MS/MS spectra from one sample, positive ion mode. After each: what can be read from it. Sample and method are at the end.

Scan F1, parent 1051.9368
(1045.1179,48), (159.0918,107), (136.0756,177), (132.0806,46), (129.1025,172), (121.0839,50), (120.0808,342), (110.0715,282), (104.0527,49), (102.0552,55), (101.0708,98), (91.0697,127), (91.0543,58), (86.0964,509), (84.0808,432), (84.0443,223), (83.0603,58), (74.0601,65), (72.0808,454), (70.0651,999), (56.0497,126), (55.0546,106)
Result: Low-mass fragments fit 159.0918 C10H11N2+, 136.0756 C8H10NO+, 110.0715 C5H8N3+, 102.0552 C4H8NO2+, 101.0708 C4H9N2O+, 91.0543 C7H7+, 86.0964 C5H12N+, 84.0808 C5H10N+, 84.0443 C4H6NO+, 83.0603 C4H7N2+, 74.0601 C3H8NO+, 72.0808 C4H10N+, 70.0651 C4H8N+, 56.0497 C3H6N+, 55.0546 C4H7+. Retention 317 s.

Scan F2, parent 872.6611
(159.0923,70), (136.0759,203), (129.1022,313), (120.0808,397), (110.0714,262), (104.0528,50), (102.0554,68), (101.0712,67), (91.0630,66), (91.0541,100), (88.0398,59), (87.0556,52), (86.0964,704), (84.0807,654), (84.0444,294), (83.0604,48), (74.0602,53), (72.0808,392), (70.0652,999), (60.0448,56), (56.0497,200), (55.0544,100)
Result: Low-mass fragments fit 136.0759 C8H10NO+, 110.0714 C5H8N3+, 102.0554 C4H8NO2+, 101.0712 C4H9N2O+, 91.0541 C7H7+, 88.0398 C3H6NO2+, 87.0556 C3H7N2O+, 86.0964 C5H12N+, 84.0807 C5H10N+, 84.0444 C4H6NO+, 74.0602 C3H8NO+, 72.0808 C4H10N+, 70.0652 C4H8N+, 60.0448 C2H6NO+, 56.0497 C3H6N+, 55.0544 C4H7+. Retention 318 s.

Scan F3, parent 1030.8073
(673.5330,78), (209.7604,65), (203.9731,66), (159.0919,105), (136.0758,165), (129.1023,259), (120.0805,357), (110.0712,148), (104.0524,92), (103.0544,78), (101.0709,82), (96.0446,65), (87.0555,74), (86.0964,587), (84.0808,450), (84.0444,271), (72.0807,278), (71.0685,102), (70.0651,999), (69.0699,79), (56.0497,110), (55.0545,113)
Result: Low-mass fragments fit 159.0919 C10H11N2+, 136.0758 C8H10NO+, 110.0712 C5H8N3+, 103.0544 C8H7+, 101.0709 C4H9N2O+, 96.0446 C5H6NO+, 87.0555 C3H7N2O+, 86.0964 C5H12N+, 84.0808 C5H10N+, 84.0444 C4H6NO+, 72.0807 C4H10N+, 70.0651 C4H8N+, 69.0699 C5H9+, 56.0497 C3H6N+, 55.0545 C4H7+. Retention 320 s.

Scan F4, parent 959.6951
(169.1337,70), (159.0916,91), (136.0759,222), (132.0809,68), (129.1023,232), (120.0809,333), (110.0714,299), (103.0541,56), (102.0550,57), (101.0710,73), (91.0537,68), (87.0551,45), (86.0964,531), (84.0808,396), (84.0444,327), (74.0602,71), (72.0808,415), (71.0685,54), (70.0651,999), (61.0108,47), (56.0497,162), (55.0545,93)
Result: Low-mass fragments fit 169.1337 C9H17N2O+, 159.0916 C10H11N2+, 136.0759 C8H10NO+, 132.0809 C9H10N+, 110.0714 C5H8N3+, 103.0541 C8H7+, 102.0550 C4H8NO2+, 101.0710 C4H9N2O+, 91.0537 C7H7+, 86.0964 C5H12N+, 84.0808 C5H10N+, 84.0444 C4H6NO+, 74.0602 C3H8NO+, 72.0808 C4H10N+, 70.0651 C4H8N+, 56.0497 C3H6N+, 55.0545 C4H7+. Retention 320 s.

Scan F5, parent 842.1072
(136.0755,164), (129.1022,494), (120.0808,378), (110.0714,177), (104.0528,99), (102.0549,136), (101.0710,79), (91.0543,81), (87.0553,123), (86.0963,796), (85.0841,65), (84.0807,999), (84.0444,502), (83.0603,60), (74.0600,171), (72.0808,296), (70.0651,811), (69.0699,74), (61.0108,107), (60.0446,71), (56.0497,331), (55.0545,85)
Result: Low-mass fragments fit 136.0755 C8H10NO+, 110.0714 C5H8N3+, 102.0549 C4H8NO2+, 101.0710 C4H9N2O+, 91.0543 C7H7+, 87.0553 C3H7N2O+, 86.0963 C5H12N+, 84.0807 C5H10N+, 84.0444 C4H6NO+, 83.0603 C4H7N2+, 74.0600 C3H8NO+, 72.0808 C4H10N+, 70.0651 C4H8N+, 69.0699 C5H9+, 60.0446 C2H6NO+, 56.0497 C3H6N+, 55.0545 C4H7+. Retention 320 s.

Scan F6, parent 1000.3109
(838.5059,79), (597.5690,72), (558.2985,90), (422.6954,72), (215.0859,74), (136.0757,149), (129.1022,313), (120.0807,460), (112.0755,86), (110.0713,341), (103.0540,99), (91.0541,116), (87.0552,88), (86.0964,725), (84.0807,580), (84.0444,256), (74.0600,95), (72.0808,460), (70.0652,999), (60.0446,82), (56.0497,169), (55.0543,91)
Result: Low-mass fragments fit 136.0757 C8H10NO+, 112.0755 C6H10NO+, 110.0713 C5H8N3+, 103.0540 C8H7+, 91.0541 C7H7+, 87.0552 C3H7N2O+, 86.0964 C5H12N+, 84.0807 C5H10N+, 84.0444 C4H6NO+, 74.0600 C3H8NO+, 72.0808 C4H10N+, 70.0652 C4H8N+, 60.0446 C2H6NO+, 56.0497 C3H6N+, 55.0543 C4H7+. Retention 320 s.

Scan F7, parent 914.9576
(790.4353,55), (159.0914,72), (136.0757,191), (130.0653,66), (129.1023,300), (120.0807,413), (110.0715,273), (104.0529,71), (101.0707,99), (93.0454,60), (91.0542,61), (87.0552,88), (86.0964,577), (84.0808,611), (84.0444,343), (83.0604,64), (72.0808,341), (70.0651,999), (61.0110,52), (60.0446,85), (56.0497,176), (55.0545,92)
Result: Low-mass fragments fit 159.0914 C10H11N2+, 136.0757 C8H10NO+, 130.0653 C9H8N+, 110.0715 C5H8N3+, 101.0707 C4H9N2O+, 91.0542 C7H7+, 87.0552 C3H7N2O+, 86.0964 C5H12N+, 84.0808 C5H10N+, 84.0444 C4H6NO+, 83.0604 C4H7N2+, 72.0808 C4H10N+, 70.0651 C4H8N+, 60.0446 C2H6NO+, 56.0497 C3H6N+, 55.0545 C4H7+. Retention 321 s.

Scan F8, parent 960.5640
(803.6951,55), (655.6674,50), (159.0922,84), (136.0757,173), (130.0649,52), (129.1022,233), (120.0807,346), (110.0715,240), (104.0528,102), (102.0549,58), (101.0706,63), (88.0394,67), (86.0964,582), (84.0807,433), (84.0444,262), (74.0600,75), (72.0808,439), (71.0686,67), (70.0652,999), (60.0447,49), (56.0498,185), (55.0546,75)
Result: Low-mass fragments fit 159.0922 C10H11N2+, 136.0757 C8H10NO+, 130.0649 C9H8N+, 110.0715 C5H8N3+, 102.0549 C4H8NO2+, 101.0706 C4H9N2O+, 88.0394 C3H6NO2+, 86.0964 C5H12N+, 84.0807 C5H10N+, 84.0444 C4H6NO+, 74.0600 C3H8NO+, 72.0808 C4H10N+, 70.0652 C4H8N+, 56.0498 C3H6N+, 55.0546 C4H7+. Retention 322 s.

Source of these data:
Organism or sample type: Mus musculus
MS platform: Q Exactive
This injection: extract: 70% methanol; material: liver
Study: BAAT knockout mouse metabolome
